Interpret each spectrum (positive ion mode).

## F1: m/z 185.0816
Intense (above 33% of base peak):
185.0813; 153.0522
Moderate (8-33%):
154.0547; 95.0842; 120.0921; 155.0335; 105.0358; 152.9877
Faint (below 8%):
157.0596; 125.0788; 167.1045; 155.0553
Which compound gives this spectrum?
Composition C9H13O4+; not identified further. A better scan would help confirm this. RT = 135 s

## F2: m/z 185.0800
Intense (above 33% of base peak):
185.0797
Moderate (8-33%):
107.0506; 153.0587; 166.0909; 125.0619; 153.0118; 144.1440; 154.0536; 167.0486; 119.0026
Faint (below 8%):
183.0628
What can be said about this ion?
Composition C9H13O4+; not identified further. A better scan would help confirm this. RT = 126 s

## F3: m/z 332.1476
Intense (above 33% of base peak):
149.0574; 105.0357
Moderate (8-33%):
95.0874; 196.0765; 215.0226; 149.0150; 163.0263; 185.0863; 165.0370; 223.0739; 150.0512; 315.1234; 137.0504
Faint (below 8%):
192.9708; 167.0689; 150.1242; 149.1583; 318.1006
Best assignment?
Ion formula probably C18H22NO5+. A better scan would help confirm this. Much of the strong signal is not assigned to this ion. RT = 125 s

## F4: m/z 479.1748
Intense (above 33% of base peak):
209.0799 [C11H13O4+]; 185.0806 [C9H13O4+]; 227.0881 [C18H11+]; 281.1036 [C14H17O6+]; 194.0551
Moderate (8-33%):
311.1105 [C15H19O7+]; 178.0634; 317.1234 [C14H21O8+]; 197.0753; 167.0671; 263.0728 [C17H11O3+]; 299.1097 [C14H19O7+]; 133.0521; 219.0638 [C12H11O4+]; 115.0390 [C5H7O3+]; 228.0919; 251.0948; 182.0523; 248.0630; 235.0809 [C9H15O7+]; 220.0699; 184.0878; 233.0719; 97.0335; 167.0429; 103.0405 [C4H7O3+]; 233.0507 [C5H13O10+]; 103.0586
Annotation?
Likely Kelampayoside A, COc1cc(OC2OC(COC3OCC(O)(CO)C3O)C(O)C(O)C2O)cc(OC)c1OC or a close isomer (C20H30O13, [M+H]+). Likely class: Organooxygen compounds. RT = 134 s.
Possible structures for C20H30O13 [M+H]+ (probability): Kelampayoside A, COc1cc(OC2OC(COC3OCC(O)(CO)C3O)C(O)C(O)C2O)cc(OC)c1OC: 23% | COc1cc(OC2OC(COC3OCC(O)C(O)C3O)C(O)C(O)C2O)cc(OC)c1OC: 3% | other: 74%

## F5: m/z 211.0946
Intense (above 33% of base peak):
149.0589 [C9H9O2+ (C2H6O2 lost)]; 211.0950 [C11H15O4+ precursor]; 150.0667; 105.0334 [C7H5O+ benzoyl]
Moderate (8-33%):
153.0864; 95.0421; 100.0457; 179.0311; 109.0559; 151.1133; 175.1119; 177.1026; 135.0806 [C9H11O+ (C2H4O3 lost)]; 209.0859; 175.0728
Faint (below 8%):
169.0821
What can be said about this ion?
Likely 2-(2-Hydroxyethoxy)ethyl benzoate, O=C(OCCOCCO)c1ccccc1 (C11H14O4, [M+H]+). A better scan would help confirm this. RT = 138 s.
Possible structures for C11H14O4 [M+H]+ (probability): 2-(2-Hydroxyethoxy)ethyl benzoate, O=C(OCCOCCO)c1ccccc1: 77% | other: 23%

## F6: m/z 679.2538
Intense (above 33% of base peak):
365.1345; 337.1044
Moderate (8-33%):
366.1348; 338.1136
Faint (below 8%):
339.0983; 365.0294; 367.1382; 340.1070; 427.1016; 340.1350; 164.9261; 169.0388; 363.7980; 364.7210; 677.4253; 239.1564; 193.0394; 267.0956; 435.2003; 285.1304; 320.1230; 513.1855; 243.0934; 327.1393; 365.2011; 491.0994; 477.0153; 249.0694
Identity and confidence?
Ranked ion formulas (unconfirmed): C28H43N2O17+ (score 0.09, explains 89%). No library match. RT = 125 s

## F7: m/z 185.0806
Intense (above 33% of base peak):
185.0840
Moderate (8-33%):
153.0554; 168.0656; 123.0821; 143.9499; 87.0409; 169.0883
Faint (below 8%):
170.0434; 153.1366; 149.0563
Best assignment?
Precursor loses CH4O to 153.0554. Low-mass fragments fit 123.0821 C8H11O+. No confident formula. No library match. RT = 132 s

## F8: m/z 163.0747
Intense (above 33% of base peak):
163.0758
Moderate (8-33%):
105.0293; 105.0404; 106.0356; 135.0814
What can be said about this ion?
Ion formula probably C10H11O2+. RT = 129 s

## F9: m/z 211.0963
Intense (above 33% of base peak):
149.0589 [C9H9O2+ (C2H6O2 lost)]; 105.0378; 150.0667
Moderate (8-33%):
211.0934; 99.0441 [C5H7O2+]; 74.9522; 150.0496; 195.0598; 127.1085; 193.1208; 200.0375; 106.0406; 105.0035; 133.1042
Faint (below 8%):
195.1030; 175.1093
What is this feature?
Likely 2-(2-Hydroxyethoxy)ethyl benzoate, O=C(OCCOCCO)c1ccccc1 (C11H14O4, [M+H]+). Likely class: Benzene and substituted derivatives. A better scan would help confirm this. RT = 136 s.
Possible structures for C11H14O4 [M+H]+ (probability): 2-(2-Hydroxyethoxy)ethyl benzoate, O=C(OCCOCCO)c1ccccc1: 76% | other: 24%

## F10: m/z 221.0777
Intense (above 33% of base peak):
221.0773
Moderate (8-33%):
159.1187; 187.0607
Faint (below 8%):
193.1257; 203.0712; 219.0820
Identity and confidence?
Composition C10H14NaO4+; not identified further. This ion alone may not settle the call. RT = 133 s

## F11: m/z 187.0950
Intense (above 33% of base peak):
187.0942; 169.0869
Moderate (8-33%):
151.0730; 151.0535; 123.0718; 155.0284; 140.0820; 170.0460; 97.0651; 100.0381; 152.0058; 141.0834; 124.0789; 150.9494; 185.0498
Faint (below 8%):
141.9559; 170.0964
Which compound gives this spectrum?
Composition C9H15O4+; not identified further. A better scan would help confirm this. RT = 134 s

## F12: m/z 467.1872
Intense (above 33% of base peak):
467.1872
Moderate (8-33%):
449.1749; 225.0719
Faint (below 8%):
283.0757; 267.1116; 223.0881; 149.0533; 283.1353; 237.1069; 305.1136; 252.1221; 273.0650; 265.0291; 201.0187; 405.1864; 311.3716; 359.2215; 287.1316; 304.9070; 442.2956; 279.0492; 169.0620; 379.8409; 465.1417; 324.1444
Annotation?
Precursor loses H2O to 449.1749. No confident formula. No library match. RT = 123 s

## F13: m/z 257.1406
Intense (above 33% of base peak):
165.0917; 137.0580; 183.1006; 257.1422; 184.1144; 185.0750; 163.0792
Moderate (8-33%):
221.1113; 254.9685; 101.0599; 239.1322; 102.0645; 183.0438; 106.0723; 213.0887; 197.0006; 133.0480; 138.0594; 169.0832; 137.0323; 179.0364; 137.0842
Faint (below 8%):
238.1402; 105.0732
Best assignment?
Precursor loses H2O to 239.1322. Low-mass fragments fit 102.0645 C3H8N3O+. No confident formula. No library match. RT = 135 s

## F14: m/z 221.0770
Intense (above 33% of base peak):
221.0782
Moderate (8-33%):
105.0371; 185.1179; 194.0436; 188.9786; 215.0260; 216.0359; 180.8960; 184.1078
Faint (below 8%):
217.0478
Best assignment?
Ion formula probably C10H14NaO4+. This ion alone may not settle the call. RT = 131 s

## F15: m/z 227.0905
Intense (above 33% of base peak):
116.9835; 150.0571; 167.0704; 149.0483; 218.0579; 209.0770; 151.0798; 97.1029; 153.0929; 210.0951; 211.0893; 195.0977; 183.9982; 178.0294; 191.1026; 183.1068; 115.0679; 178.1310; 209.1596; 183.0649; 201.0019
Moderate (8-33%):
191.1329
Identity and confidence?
Precursor loses C2H4O2 to 167.0704. Low-mass fragments fit 97.1029 C7H13+. No confident formula. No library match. RT = 132 s

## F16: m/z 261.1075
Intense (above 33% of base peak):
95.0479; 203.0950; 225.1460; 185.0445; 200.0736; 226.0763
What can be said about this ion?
Composition C13H18NaO4+; not identified further. This ion alone may not settle the call. RT = 129 s

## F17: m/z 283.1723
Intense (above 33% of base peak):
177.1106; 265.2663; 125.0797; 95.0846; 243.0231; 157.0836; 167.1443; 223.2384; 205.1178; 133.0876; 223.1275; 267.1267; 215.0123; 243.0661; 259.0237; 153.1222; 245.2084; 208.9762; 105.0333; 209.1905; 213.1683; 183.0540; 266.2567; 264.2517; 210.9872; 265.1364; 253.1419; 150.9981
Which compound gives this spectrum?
Ion formula probably C12H27O7+. A better scan would help confirm this. Much of the strong signal is not assigned to this ion. RT = 124 s

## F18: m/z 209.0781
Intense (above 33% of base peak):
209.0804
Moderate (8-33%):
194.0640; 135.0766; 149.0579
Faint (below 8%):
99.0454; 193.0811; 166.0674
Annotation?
Ion formula probably C11H13O4+. A better scan would help confirm this. RT = 135 s

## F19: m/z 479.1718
Intense (above 33% of base peak):
185.0820 [C9H13O4+]; 227.0902 [C11H15O5+]; 281.1014 [C14H17O6+]; 209.0807 [C11H13O4+]; 251.0904 [C13H15O5+]
Moderate (8-33%):
197.0789 [C10H13O4+]; 311.1149 [C15H19O7+]; 194.0587; 167.0722 [C9H11O3+]; 133.0501 [C5H9O4+]; 317.1137; 251.1243; 263.0878; 299.1165; 115.0341; 221.0739; 167.0474 [C12H7O+]; 293.1107; 228.1072; 227.0504; 170.0588
Faint (below 8%):
186.0798; 228.0757; 185.0370; 181.0868 [C10H13O3+]; 241.0840 [C15H13O3+]; 282.0893; 281.0271
Which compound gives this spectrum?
Likely Kelampayoside A, COc1cc(OC2OC(COC3OCC(O)(CO)C3O)C(O)C(O)C2O)cc(OC)c1OC or a close isomer (C20H30O13, [M+H]+). RT = 135 s.
Possible structures for C20H30O13 [M+H]+ (probability): Kelampayoside A, COc1cc(OC2OC(COC3OCC(O)(CO)C3O)C(O)C(O)C2O)cc(OC)c1OC: 23% | COc1cc(OC2OC(COC3OCC(O)C(O)C3O)C(O)C(O)C2O)cc(OC)c1OC: 3% | other: 74%

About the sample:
Source given for the study: environmental samples
MS platform: maXis
This injection: setting: temperate forest facility; method: reverse phase C18, positive ESI, maXis II; treatment: cadaver decomposition; material: soil swab near human cadaver
Project: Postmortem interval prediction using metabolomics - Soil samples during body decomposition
